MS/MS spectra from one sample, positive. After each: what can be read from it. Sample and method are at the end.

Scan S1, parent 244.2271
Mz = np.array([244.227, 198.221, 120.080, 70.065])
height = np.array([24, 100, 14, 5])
Ion C14H30NO2+, likely [M+H]+ of C14H29NO2; structure open. Class: Carboxylic acids and derivatives. Confidence 0.89. Observed at 563 s.
Candidates for C14H29NO2 [M+H]+, with the chance of each: 2-Amino-tetradecanoic acid, CCCCCCCCCCCCC(N)C(=O)O, p=0.10 | 3-methyl-2-(7-methyloctylamino)butanoic acid, CC(C)CCCCCCNC(C(=O)O)C(C)C, p=0.03 | not listed, p=0.87
Peak formulas, by exact mass: m/z 244.227 C14H30NO2+ precursor | m/z 198.221 C13H28N+ loss of CH2O2 | m/z 70.065 C4H8N+

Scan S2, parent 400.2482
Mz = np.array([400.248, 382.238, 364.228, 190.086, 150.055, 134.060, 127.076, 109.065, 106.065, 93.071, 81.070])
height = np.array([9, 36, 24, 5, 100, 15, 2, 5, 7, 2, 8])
Ion C24H34NO4+, likely [M+H]+ of C24H33NO4; structure open. Confidence 0.87. Observed at 662 s.
Candidates for C24H33NO4 [M+H]+, with the chance of each: CC(=CCCC(C)=CCc1cc(C(=O)O)ccc1N)CCC=C(C)CCC(=O)O (in silico), p=0.17 | not listed, p=0.83
Peak formulas, by exact mass: m/z 400.248 C24H34NO4+ precursor | m/z 382.238 C24H32NO3+ loss of H2O | m/z 364.228 C24H30NO2+ loss of 2 H2O | m/z 190.086 C11H12NO2+ | m/z 150.055 C8H8NO2+ | m/z 134.060 C8H8NO+ | m/z 109.065 C7H9O+ | m/z 106.065 C7H8N+ | m/z 81.070 C6H9+

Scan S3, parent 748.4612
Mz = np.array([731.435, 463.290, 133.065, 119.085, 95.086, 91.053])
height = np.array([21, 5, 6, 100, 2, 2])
Ranked ion formulas (unconfirmed): C41H66NO11+ (score 0.43, explains 100%); C36H66N3O13+ (score 0.16, explains 100%). Mass differences fit NH3 to 731.435. Observed at 1155 s.

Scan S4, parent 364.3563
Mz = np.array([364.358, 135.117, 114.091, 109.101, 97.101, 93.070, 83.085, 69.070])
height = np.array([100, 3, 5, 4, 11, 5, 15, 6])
Ion C24H46NO+, likely [M+H]+ of C24H45NO; structure open. Confidence 0.77. Observed at 1061 s.
Peak formulas, by exact mass: m/z 364.358 C24H46NO+ precursor | m/z 135.117 C10H15+ | m/z 114.091 C6H12NO+ | m/z 109.101 C8H13+ | m/z 97.101 C7H13+ | m/z 93.070 C7H9+ | m/z 83.085 C6H11+ | m/z 69.070 C5H9+

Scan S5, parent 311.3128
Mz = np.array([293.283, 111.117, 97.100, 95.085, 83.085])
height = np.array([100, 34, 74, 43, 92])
Ion formula probably C20H40NO+. The selected precursor is its M+1 isotope peak. Confidence 0.65. Observed at 984 s.

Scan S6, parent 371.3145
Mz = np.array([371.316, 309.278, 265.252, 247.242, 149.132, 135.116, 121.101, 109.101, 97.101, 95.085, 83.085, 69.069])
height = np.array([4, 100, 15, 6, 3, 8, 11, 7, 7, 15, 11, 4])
[M+H]+ of C22H42O4; a weak lead is 2-(2-hydroxyethoxy)ethyl (Z)-octadec-9-enoate, CCCCCCCCC=CCCCCCCCC(=O)OCCOCCO or something close to it. Class: Fatty Acyls. Confidence 0.56. Observed at 973 s.
Candidates for C22H42O4 [M+H]+, with the chance of each: 2-(2-hydroxyethoxy)ethyl (Z)-octadec-9-enoate, CCCCCCCCC=CCCCCCCCC(=O)OCCOCCO, p=0.56 | not listed, p=0.44
Peak formulas, by exact mass: m/z 371.316 C22H43O4+ precursor | m/z 309.278 C20H37O2+ loss of C2H6O2 | m/z 265.252 C18H33O+ | m/z 135.116 C10H15+ | m/z 121.101 C9H13+ | m/z 109.101 C8H13+ | m/z 97.101 C7H13+ | m/z 95.085 C7H11+ | m/z 83.085 C6H11+

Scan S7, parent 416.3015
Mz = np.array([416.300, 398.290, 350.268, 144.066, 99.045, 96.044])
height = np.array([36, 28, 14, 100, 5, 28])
Ion formula probably C22H42NO6+. Confidence 0.73. Observed at 576 s.
Peak formulas, by exact mass: m/z 416.300 C22H42NO6+ precursor | m/z 398.290 C22H40NO5+ loss of H2O | m/z 350.268 C21H36NO3+ loss of CH6O3 | m/z 144.066 C6H10NO3+ | m/z 99.045 C5H7O2+ | m/z 96.044 C5H6NO+

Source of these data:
Organism or sample type: Burkholderia multivorans
Mass spectrometer: impact II
Medium: LB
Time: 48 h
Extract: solid-phase extraction
Strain: CF1
Title: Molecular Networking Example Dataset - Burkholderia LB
Tags: Burkholderia, ornibactin
